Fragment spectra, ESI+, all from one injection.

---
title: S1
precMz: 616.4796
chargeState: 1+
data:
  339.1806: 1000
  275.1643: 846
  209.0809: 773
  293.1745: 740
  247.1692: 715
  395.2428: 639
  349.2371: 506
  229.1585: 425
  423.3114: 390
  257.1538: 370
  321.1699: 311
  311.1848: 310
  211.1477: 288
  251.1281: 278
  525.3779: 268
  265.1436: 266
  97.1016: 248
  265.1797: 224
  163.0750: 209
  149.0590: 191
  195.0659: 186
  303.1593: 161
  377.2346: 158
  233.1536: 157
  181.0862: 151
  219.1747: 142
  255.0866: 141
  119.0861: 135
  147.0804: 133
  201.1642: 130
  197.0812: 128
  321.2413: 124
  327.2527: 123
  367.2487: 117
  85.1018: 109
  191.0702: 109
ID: Low-mass fragments fit 119.0861 C9H11+, 97.1016 C7H13+, 85.1018 C6H13+. Retention time: 11.1 min.

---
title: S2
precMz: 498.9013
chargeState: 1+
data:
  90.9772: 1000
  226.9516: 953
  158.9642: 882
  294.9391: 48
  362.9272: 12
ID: Probably not a sample metabolite as such: salt cluster ion, C7H3O10F6Na6+. Confidence 0.96. Retention time: 11.1 min.

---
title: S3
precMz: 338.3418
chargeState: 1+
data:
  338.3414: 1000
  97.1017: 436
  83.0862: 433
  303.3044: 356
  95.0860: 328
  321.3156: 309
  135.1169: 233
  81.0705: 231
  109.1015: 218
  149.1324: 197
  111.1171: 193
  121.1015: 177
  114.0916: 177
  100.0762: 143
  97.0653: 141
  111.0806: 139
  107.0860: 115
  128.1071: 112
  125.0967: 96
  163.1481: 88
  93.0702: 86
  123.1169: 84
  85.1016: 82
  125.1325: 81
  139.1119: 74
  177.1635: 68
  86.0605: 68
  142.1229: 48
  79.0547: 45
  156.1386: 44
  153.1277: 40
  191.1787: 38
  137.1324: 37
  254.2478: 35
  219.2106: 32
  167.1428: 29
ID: C22H44NO+; most likely C22H43NO as [M+H]+. No structure assigned. Likely class: Fatty Acyls. Confidence 0.98. Retention time: 11.1 min.
Peak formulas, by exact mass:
- 79.0547 = C6H7+
- 81.0705 = C6H9+
- 83.0862 = C6H11+
- 85.1016 = C6H13+
- 86.0605 = C4H8NO+
- 93.0702 = C7H9+
- 95.0860 = C7H11+
- 97.0653 = C6H9O+
- 97.1017 = C7H13+
- 100.0762 = C5H10NO+
- 107.0860 = C8H11+
- 109.1015 = C8H13+
- 111.0806 = C7H11O+
- 111.1171 = C8H15+
- 114.0916 = C6H12NO+
- 121.1015 = C9H13+
- 123.1169 = C9H15+
- 125.0967 = C8H13O+
- 125.1325 = C9H17+
- 128.1071 = C7H14NO+
- 135.1169 = C10H15+
- 137.1324 = C10H17+
- 139.1119 = C9H15O+
- 142.1229 = C8H16NO+
- 149.1324 = C11H17+
- 153.1277 = C10H17O+
- 156.1386 = C9H18NO+
- 163.1481 = C12H19+
- 167.1428 = C11H19O+
- 177.1635 = C13H21+
- 254.2478 = C16H32NO+ (C6H12 lost)
- 303.3044 = C22H39+ (H2O + NH3 lost)
- 321.3156 = C22H41O+ (NH3 lost)
- 338.3414 = C22H44NO+ precursor

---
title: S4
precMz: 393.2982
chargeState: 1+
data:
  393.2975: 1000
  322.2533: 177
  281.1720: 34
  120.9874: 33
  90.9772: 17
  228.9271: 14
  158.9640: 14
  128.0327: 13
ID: Composition C22H42NaO4+; not identified further. Another ion of the same compound would help confirm this. Retention time: 11.1 min.

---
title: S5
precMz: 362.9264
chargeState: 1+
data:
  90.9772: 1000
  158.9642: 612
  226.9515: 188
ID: Likely inorganic or metal-containing ion. Confidence 0.80. Retention time: 11.2 min.

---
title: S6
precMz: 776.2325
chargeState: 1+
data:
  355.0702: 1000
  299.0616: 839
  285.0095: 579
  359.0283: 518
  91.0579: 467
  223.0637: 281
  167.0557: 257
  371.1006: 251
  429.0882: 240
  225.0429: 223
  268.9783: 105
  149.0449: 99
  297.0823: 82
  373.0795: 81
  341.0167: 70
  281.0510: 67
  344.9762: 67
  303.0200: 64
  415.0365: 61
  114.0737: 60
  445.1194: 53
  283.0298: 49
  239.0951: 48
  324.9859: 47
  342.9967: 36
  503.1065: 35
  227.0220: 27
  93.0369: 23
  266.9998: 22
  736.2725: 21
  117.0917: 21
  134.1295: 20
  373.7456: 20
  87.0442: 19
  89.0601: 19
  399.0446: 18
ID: Likely siloxane background ion. Confidence 0.95. Retention time: 11.2 min.

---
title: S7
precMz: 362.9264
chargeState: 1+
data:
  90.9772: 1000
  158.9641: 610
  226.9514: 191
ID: Likely inorganic or metal-containing ion. Confidence 0.80. Retention time: 11.3 min.

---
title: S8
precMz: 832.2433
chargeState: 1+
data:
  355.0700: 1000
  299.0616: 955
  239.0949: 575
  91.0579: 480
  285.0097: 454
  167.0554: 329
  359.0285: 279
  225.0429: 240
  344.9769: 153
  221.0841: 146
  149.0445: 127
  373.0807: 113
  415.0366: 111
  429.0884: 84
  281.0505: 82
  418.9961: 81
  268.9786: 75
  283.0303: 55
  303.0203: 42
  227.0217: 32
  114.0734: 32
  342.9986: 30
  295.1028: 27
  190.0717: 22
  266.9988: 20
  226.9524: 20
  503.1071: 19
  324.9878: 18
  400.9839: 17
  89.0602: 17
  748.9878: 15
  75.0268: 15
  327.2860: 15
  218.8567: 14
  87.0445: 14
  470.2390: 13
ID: Likely siloxane background ion. Confidence 0.95. Retention time: 11.3 min.

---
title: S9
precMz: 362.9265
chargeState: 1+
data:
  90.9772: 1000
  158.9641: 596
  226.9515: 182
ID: Likely inorganic or metal-containing ion. Confidence 0.80. Retention time: 11.4 min.

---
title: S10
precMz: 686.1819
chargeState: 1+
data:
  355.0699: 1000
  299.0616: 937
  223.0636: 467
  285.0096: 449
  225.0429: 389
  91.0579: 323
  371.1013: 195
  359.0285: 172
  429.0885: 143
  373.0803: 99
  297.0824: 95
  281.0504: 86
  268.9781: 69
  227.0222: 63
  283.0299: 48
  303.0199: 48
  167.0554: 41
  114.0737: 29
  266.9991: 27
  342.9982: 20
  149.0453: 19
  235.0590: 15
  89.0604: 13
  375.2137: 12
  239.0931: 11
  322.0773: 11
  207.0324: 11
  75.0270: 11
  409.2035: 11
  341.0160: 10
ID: Likely siloxane background ion. Confidence 0.95. Retention time: 11.4 min.

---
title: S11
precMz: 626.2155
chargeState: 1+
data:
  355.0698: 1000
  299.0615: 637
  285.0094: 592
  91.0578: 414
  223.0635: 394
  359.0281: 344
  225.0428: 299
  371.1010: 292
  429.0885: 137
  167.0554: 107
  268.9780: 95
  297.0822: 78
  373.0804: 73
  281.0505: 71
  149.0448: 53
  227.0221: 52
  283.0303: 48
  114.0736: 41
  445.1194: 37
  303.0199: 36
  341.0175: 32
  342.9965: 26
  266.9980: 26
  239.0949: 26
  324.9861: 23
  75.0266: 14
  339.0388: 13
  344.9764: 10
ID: Likely siloxane background ion. Confidence 0.95. Retention time: 11.4 min.

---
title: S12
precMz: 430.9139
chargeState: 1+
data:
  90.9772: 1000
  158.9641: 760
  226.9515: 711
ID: Probably not a sample metabolite as such: salt cluster ion, C6H6O12Na7+. Confidence 0.84. Retention time: 11.4 min.

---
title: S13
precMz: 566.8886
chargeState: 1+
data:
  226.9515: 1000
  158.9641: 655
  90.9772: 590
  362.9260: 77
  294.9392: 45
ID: Likely inorganic or metal-containing ion. Confidence 0.80. Retention time: 11.4 min.

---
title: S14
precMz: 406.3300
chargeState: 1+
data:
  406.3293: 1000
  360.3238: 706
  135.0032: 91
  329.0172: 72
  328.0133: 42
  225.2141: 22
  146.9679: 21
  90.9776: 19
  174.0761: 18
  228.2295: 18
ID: Composition C23H45NNaO3+; not identified further. A better scan would help confirm this. Confidence 0.90. Retention time: 11.4 min.
Peak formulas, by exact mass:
- 360.3238 = C22H43NNaO+ (CH2O2 lost)
- 406.3293 = C23H45NNaO3+ precursor
Structure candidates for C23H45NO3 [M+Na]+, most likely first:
- Serinolamide A, CCCCCCCCCCCCCC=CCCC(=O)N(C)C(CO)COC (9%)
- 11-(dodecanoylamino)undecanoic acid, CCCCCCCCCCCC(=O)NCCCCCCCCCCC(=O)O (3%)
- something else (88%)

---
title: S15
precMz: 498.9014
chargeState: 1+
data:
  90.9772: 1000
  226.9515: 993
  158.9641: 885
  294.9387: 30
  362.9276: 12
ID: Probably not a sample metabolite as such: salt cluster ion, C7H3O10F6Na6+. Confidence 0.96. Retention time: 11.4 min.

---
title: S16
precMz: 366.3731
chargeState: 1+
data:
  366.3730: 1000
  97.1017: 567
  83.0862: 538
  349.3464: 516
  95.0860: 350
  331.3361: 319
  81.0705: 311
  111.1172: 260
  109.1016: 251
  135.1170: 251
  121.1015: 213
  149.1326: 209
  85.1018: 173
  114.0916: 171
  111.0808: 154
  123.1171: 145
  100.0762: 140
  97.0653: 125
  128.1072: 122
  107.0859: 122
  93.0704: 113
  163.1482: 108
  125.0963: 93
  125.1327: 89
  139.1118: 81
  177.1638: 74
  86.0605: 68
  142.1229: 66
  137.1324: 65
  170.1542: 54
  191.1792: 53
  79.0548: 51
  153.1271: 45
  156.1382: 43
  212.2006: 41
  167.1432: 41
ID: C24H48NO+; most likely C24H47NO as [M+H]+. No structure assigned. Likely class: Fatty Acyls. Confidence 0.93. Retention time: 11.4 min.
Peak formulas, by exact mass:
- 79.0548 = C6H7+
- 81.0705 = C6H9+
- 83.0862 = C6H11+
- 85.1018 = C6H13+
- 86.0605 = C4H8NO+
- 93.0704 = C7H9+
- 95.0860 = C7H11+
- 97.0653 = C6H9O+
- 97.1017 = C7H13+
- 100.0762 = C5H10NO+
- 107.0859 = C8H11+
- 109.1016 = C8H13+
- 111.0808 = C7H11O+
- 111.1172 = C8H15+
- 114.0916 = C6H12NO+
- 121.1015 = C9H13+
- 123.1171 = C9H15+
- 125.0963 = C8H13O+
- 125.1327 = C9H17+
- 128.1072 = C7H14NO+
- 135.1170 = C10H15+
- 137.1324 = C10H17+
- 139.1118 = C9H15O+
- 142.1229 = C8H16NO+
- 149.1326 = C11H17+
- 153.1271 = C10H17O+
- 156.1382 = C9H18NO+
- 163.1482 = C12H19+
- 167.1432 = C11H19O+
- 170.1542 = C10H20NO+
- 177.1638 = C13H21+
- 191.1792 = C14H23+
- 212.2006 = C13H26NO+
- 331.3361 = C24H43+ (H2O + NH3 lost)
- 349.3464 = C24H45O+ (NH3 lost)
- 366.3730 = C24H48NO+ precursor

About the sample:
Sample origin: Mus musculus
MS platform: Q Exactive
Study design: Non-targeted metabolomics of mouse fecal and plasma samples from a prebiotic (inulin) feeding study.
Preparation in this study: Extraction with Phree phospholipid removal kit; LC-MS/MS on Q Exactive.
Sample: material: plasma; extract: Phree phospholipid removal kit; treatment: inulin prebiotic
Study: Plasma and Fecal Samples
Repository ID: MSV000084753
